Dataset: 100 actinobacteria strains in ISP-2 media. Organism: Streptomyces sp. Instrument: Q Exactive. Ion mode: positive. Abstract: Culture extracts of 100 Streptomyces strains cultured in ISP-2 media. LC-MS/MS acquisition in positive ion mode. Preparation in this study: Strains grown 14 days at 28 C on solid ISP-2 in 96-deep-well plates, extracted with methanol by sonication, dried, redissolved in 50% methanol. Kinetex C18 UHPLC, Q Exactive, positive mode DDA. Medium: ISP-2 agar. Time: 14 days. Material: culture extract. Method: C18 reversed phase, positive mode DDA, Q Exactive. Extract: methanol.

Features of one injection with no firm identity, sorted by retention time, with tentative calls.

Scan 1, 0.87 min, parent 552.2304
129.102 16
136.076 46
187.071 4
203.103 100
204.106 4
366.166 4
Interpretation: [M+H]+ of C24H33N5O10; a weak lead is CC(NC(=O)C(N)CC(=O)O)C(=O)NC(Cc1ccc(O)cc1)C(=O)N1CCCC1C(=O)NC(CO)C(=O)O or something close to it. Estimated probability 0.54.
Peak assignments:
  366.166 = C17H24N3O6+
  203.103 = C8H15N2O4+
  187.071 = C7H11N2O4+
  136.076 = C8H10NO+
Structure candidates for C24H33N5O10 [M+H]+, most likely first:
  CC(NC(=O)C(N)CC(=O)O)C(=O)NC(Cc1ccc(O)cc1)C(=O)N1CCCC1C(=O)NC(CO)C(=O)O: 54%
  not listed: 46%

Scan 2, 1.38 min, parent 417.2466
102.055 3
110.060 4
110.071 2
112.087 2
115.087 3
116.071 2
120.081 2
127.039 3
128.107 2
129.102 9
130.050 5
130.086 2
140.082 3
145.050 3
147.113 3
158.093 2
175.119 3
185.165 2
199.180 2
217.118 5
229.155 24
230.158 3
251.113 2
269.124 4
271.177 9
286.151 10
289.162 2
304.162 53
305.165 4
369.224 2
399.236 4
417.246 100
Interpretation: Ion formula probably C17H33N6O6+. Estimated probability 0.76.
Peak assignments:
  417.246 = C17H33N6O6+ precursor
  399.236 = C17H31N6O5+ loss of H2O
  304.162 = C11H22N5O5+
  286.151 = C11H20N5O4+
  271.177 = C12H23N4O3+
  269.124 = C11H17N4O4+
  229.155 = C11H21N2O3+
  185.165 = C10H21N2O+
  175.119 = C6H15N4O2+
  147.113 = C6H15N2O2+
  145.050 = C6H9O4+
  140.082 = C6H10N3O+
  130.050 = C5H8NO3+
  128.107 = C7H14NO+
  127.039 = C6H7O3+
  116.071 = C5H10NO2+
  115.087 = C5H11N2O+
  112.087 = C5H10N3+
  110.071 = C5H8N3+
  110.060 = C6H8NO+
  102.055 = C4H8NO2+

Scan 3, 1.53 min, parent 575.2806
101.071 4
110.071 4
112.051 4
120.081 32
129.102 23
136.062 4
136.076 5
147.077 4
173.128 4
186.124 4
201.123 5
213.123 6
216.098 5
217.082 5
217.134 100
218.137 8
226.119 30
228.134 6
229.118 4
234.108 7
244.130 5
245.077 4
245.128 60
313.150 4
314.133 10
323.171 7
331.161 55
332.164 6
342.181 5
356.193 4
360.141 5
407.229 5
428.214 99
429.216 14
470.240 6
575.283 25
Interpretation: Likely NC(=O)CCC(NC(=O)C1CCCN1C(=O)C1CCCN1C(=O)C(N)Cc1ccccc1)C(=O)NC(CO)C(=O)O or a close isomer (C27H38N6O8, [M+H]+). Estimated probability 0.75.
Peak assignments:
  575.283 = C27H39N6O8+ precursor
  470.240 = C24H32N5O5+
  428.214 = C18H30N5O7+
  407.229 = C20H31N4O5+
  360.141 = C14H22N3O8+
  342.181 = C19H24N3O3+
  331.161 = C13H23N4O6+
  245.128 = C14H17N2O2+
  245.077 = C9H13N2O6+
  244.130 = C10H18N3O4+
  234.108 = C8H16N3O5+
  229.118 = C10H17N2O4+
  228.134 = C10H18N3O3+
  226.119 = C10H16N3O3+
  217.134 = C13H17N2O+
  216.098 = C8H14N3O4+
  213.123 = C10H17N2O3+
  201.123 = C9H17N2O3+
  136.076 = C8H10NO+
  136.062 = C5H6N5+
  101.071 = C4H9N2O+
Structure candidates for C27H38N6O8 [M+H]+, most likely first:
  NC(=O)CCC(NC(=O)C1CCCN1C(=O)C1CCCN1C(=O)C(N)Cc1ccccc1)C(=O)NC(CO)C(=O)O: 75%
  not listed: 25%

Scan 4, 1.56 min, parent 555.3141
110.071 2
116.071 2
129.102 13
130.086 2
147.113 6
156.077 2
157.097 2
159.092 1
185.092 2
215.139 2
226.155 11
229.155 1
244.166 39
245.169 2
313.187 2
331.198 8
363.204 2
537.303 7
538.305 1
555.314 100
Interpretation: Precursor loses H2O to 537.303. Formula candidates: C25H43N6O8+ 0.63. The first would be C25H42N6O8 as [M+H]+. Under C25H43N6O8+: peaks explained: 537.303 C25H41N6O7+, 363.204 C18H27N4O4+, 331.198 C14H27N4O5+, 244.166 C11H22N3O3+, 226.155 C11H20N3O2+, 215.139 C10H19N2O3+, 185.092 C8H13N2O3+, 157.097 C7H13N2O2+, 156.077 C6H10N3O2+, 147.113 C6H15N2O2+, 130.086 C6H12NO2+, 116.071 C5H10NO2+, 110.071 C5H8N3+.

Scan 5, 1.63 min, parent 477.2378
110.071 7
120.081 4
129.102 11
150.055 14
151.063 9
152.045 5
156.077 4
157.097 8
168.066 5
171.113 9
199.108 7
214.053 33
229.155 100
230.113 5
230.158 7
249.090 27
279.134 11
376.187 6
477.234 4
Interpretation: Likely formula C20H36N4O7S ([M+H]+, ion C20H37N4O7S+). Estimated probability 0.89.
Peak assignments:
  477.234 = C20H37N4O7S+ precursor
  376.187 = C19H26N3O5+
  279.134 = C14H19N2O4+
  230.113 = C9H16N3O4+
  229.155 = C11H21N2O3+
  214.053 = C9H12NO3S+
  199.108 = C9H15N2O3+
  171.113 = C8H15N2O2+
  168.066 = C8H10NO3+
  157.097 = C7H13N2O2+
  152.045 = C6H6N3O2+
  150.055 = C8H8NO2+
  110.071 = C5H8N3+
Structure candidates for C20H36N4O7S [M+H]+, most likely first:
  CCC(C)C(NC(=O)C1CCCN1C(=O)C(CCS(C)=O)NC(=O)C(N)C(C)O)C(=O)O (in silico): 8%
  CC(C)CC(NC(=O)C1CCCN1C(=O)C(CCS(C)=O)NC(=O)C(N)C(C)O)C(=O)O (in silico): 3%
  not listed: 89%

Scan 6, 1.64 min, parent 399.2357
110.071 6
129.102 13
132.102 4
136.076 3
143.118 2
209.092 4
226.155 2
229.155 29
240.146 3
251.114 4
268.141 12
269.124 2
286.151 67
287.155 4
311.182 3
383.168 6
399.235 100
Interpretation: Ion formula probably C17H31N6O5+. Estimated probability 0.64.
Peak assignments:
  399.235 = C17H31N6O5+ precursor
  286.151 = C11H20N5O4+
  268.141 = C11H18N5O3+
  251.114 = C11H15N4O3+
  240.146 = C10H18N5O2+
  229.155 = C11H21N2O3+
  209.092 = C10H13N2O3+
  136.076 = C8H10NO+
  132.102 = C6H14NO2+
  110.071 = C5H8N3+

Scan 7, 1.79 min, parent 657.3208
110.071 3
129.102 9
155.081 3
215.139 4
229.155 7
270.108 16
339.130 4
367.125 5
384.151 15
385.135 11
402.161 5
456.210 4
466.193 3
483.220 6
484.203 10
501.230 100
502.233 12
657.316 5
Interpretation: Ion formula probably C30H46N6NaO9+. Estimated probability 0.54.
Peak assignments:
  657.316 = C30H46N6NaO9+ precursor
  339.130 = C14H19N4O6+
  270.108 = C11H16N3O5+
  229.155 = C11H21N2O3+

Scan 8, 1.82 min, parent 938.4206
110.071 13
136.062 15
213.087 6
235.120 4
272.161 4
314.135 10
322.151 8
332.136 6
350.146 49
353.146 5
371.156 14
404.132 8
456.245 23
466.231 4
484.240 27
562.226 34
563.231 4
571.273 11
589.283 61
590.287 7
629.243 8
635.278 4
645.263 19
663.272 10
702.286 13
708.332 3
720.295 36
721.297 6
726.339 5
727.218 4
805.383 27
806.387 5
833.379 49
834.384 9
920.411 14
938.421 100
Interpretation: Precursor loses H2O to 920.411. Fragments with one fitting formula: 110.071 C5H8N3+. Often a marker: 110.071 (histidine immonium); isomers are possible.

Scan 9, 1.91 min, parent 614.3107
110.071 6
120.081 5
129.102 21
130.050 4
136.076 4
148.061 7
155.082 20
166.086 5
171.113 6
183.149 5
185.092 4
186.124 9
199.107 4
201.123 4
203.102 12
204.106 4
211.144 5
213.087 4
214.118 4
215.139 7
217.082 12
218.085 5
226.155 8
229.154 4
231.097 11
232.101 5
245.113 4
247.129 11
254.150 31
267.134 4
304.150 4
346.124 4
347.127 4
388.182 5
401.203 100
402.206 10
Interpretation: Fragments with one fitting formula: 155.082 C7H11N2O2+, 110.071 C5H8N3+.

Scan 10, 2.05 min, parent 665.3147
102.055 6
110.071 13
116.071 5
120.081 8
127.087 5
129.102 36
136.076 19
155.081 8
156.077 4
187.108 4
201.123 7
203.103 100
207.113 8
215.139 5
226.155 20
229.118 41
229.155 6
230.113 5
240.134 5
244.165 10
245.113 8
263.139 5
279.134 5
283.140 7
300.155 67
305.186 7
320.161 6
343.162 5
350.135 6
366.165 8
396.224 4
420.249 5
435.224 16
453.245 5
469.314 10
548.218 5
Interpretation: Likely formula C30H44N6O11 ([M+H]+, ion C30H45N6O11+). This scan alone may not settle the call. Estimated probability 0.90.
Peak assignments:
  420.249 = C22H34N3O5+
  366.165 = C17H24N3O6+
  350.135 = C16H20N3O6+
  343.162 = C14H23N4O6+
  320.161 = C16H22N3O4+
  305.186 = C17H25N2O3+
  300.155 = C13H22N3O5+
  263.139 = C14H19N2O3+
  244.165 = C11H22N3O3+
  240.134 = C11H18N3O3+
  230.113 = C9H16N3O4+
  229.155 = C11H21N2O3+
  226.155 = C11H20N3O2+
  215.139 = C10H19N2O3+
  207.113 = C11H15N2O2+
  203.103 = C8H15N2O4+
  201.123 = C9H17N2O3+
  187.108 = C8H15N2O3+
  156.077 = C6H10N3O2+
  155.081 = C7H11N2O2+
  136.076 = C8H10NO+
  127.087 = C6H11N2O+
  116.071 = C5H10NO2+
  110.071 = C5H8N3+
  102.055 = C4H8NO2+
Structure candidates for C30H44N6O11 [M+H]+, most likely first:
  CC(C)CC(N)C(=O)NC(CC(=O)O)C(=O)NC(C)C(=O)NC(Cc1ccc(O)cc1)C(=O)N1CCCC1C(=O)NC(CO)C(=O)O (in silico): 14%
  not listed: 86%

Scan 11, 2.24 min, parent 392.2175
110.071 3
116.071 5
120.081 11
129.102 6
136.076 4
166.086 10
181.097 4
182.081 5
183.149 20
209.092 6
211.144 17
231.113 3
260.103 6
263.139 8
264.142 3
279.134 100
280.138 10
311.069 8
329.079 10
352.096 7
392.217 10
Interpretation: [M+H]+ of C20H29N3O5; a weak lead is Ile-Pro-Tyr, CCC(C)C(N)C(=O)N1CCCC1C(=O)NC(Cc1ccc(O)cc1)C(=O)O or something close to it. Estimated probability 0.51.
Peak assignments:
  392.217 = C20H30N3O5+ precursor
  279.134 = C14H19N2O4+
  263.139 = C14H19N2O3+
  260.103 = C13H14N3O3+
  211.144 = C11H19N2O2+
  209.092 = C10H13N2O3+
  183.149 = C10H19N2O+
  182.081 = C9H12NO3+
  166.086 = C9H12NO2+
  116.071 = C5H10NO2+

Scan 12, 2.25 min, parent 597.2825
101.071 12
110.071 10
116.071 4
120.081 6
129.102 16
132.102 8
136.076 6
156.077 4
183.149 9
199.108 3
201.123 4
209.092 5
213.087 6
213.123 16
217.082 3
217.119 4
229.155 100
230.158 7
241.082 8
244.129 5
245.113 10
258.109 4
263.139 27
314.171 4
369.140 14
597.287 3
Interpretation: Fragments with one fitting formula: 132.102 C6H14NO2+, 101.071 C4H9N2O+.

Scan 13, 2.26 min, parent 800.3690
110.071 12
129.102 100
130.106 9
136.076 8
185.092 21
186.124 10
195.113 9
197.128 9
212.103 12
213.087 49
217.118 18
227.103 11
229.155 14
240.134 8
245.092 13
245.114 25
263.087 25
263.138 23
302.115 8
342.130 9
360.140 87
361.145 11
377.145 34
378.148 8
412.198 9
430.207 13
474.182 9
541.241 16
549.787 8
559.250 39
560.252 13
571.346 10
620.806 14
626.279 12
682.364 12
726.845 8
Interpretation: Fragments with one fitting formula: 136.076 C8H10NO+, 110.071 C5H8N3+.

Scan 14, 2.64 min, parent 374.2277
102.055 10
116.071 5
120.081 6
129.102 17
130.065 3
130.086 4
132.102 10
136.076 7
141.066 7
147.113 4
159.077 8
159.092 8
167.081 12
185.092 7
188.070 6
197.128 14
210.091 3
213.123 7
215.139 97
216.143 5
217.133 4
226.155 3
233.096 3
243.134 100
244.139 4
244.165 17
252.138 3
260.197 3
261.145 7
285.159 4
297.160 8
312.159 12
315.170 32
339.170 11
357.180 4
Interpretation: Likely formula C17H31N3O6 ([M+H]+, ion C17H32N3O6+). Estimated probability 0.79.
Peak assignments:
  285.159 = C17H21N2O2+ loss of H11NO4
  261.145 = C11H21N2O5+
  244.165 = C11H22N3O3+
  243.134 = C11H19N2O4+
  215.139 = C10H19N2O3+
  213.123 = C10H17N2O3+
  197.128 = C10H17N2O2+
  188.070 = C11H10NO2+
  185.092 = C8H13N2O3+
  167.081 = C8H11N2O2+
  159.092 = C10H11N2+
  159.077 = C6H11N2O3+
  141.066 = C6H9N2O2+
  136.076 = C8H10NO+
  132.102 = C6H14NO2+
  116.071 = C5H10NO2+
  102.055 = C4H8NO2+
Structure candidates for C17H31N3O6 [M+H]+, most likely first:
  Glu-Leu-Leu, CC(C)CC(NC(=O)C(CC(C)C)NC(=O)C(N)CCC(=O)O)C(=O)O: 10%
  Glu-Ile-Leu, CCC(C)C(NC(=O)C(N)CCC(=O)O)C(=O)NC(CC(C)C)C(=O)O: 8%
  Ile-Glu-Ile, CCC(C)C(N)C(=O)NC(CCC(=O)O)C(=O)NC(C(=O)O)C(C)CC: 7%
  Leu-Glu-Leu, CC(C)CC(N)C(=O)NC(CCC(=O)O)C(=O)NC(CC(C)C)C(=O)O: 6%
  not listed: 69%

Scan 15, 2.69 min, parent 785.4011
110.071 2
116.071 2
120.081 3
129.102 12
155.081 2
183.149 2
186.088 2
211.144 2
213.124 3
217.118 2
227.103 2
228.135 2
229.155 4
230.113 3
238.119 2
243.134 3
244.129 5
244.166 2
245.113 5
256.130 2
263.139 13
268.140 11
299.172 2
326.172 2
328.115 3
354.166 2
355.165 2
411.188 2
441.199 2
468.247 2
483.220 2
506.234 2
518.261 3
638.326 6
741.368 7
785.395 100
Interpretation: Ion formula probably C39H54N8NaO8+. Estimated probability 0.56.
Peak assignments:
  785.395 = C39H54N8NaO8+ precursor
  263.139 = C14H19N2O3+
  244.166 = C11H22N3O3+
  238.119 = C11H16N3O3+
  229.155 = C11H21N2O3+
  213.124 = C10H17N2O3+
  211.144 = C11H19N2O2+
  186.088 = C7H12N3O3+
  183.149 = C10H19N2O+
  155.081 = C7H11N2O2+
  116.071 = C5H10NO2+
  110.071 = C5H8N3+

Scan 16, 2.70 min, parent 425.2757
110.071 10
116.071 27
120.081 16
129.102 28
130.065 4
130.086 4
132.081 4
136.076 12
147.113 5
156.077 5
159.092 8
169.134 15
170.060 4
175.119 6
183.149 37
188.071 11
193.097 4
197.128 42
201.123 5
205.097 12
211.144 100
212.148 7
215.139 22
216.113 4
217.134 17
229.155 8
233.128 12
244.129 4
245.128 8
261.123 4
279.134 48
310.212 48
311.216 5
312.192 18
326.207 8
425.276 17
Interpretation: Likely formula C21H36N4O5 ([M+H]+, ion C21H37N4O5+). This scan alone may not settle the call. Estimated probability 0.87.
Peak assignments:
  425.276 = C21H37N4O5+ precursor
  326.207 = C16H28N3O4+ loss of C5H9NO
  312.192 = C15H26N3O4+
  310.212 = C16H28N3O3+
  279.134 = C14H19N2O4+
  233.128 = C13H17N2O2+
  229.155 = C11H21N2O3+
  217.134 = C13H17N2O+
  215.139 = C10H19N2O3+
  211.144 = C11H19N2O2+
  205.097 = C11H13N2O2+
  201.123 = C9H17N2O3+
  197.128 = C10H17N2O2+
  193.097 = C10H13N2O2+
  188.071 = C11H10NO2+
  183.149 = C10H19N2O+
  175.119 = C6H15N4O2+
  170.060 = C11H8NO+
  169.134 = C9H17N2O+
  159.092 = C10H11N2+
  156.077 = C6H10N3O2+
  147.113 = C6H15N2O2+
  136.076 = C8H10NO+
  130.086 = C6H12NO2+
  130.065 = C9H8N+
  116.071 = C5H10NO2+
  110.071 = C5H8N3+
